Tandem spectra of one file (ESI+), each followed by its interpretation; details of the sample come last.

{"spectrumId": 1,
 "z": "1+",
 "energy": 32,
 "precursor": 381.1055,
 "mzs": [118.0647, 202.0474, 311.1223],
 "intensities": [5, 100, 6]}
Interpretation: Best ion formula, uncertain: C18H18N2NaO6+. (p = 0.87). RT 327 s.
Peak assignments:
- 202.0474 C9H9NNaO3+
- 118.0647 C8H8N+

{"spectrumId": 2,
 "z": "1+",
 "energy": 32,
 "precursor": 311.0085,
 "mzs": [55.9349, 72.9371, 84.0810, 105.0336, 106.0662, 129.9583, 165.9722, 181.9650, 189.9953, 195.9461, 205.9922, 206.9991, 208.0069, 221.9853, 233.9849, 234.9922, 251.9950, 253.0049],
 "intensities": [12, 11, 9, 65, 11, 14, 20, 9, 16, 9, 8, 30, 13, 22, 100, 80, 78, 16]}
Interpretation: Low-mass fragments fit 84.0810 C5H10N+. Tentative formulas, best first: C10H7N4O6S+ 0.15. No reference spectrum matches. RT 328 s.

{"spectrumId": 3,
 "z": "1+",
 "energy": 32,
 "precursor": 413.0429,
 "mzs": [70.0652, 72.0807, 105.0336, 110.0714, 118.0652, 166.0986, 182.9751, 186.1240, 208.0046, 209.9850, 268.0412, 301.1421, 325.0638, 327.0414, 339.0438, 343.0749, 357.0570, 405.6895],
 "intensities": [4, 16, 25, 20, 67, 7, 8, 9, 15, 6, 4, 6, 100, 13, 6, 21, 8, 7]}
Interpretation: Low-mass fragments fit 118.0652 C8H8N+, 110.0714 C5H8N3+, 72.0807 C4H10N+. Commonly read as 110.0714 (histidine immonium), though other structures fit. No formula scored well. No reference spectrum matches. RT 327 s.

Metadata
Species: Homo sapiens
MS platform: Thermo Q Exactive HF-X Orbitrap
Clinical group: normal semen quality
Birth outcome: Not-live birth
Material: seminal plasma
Run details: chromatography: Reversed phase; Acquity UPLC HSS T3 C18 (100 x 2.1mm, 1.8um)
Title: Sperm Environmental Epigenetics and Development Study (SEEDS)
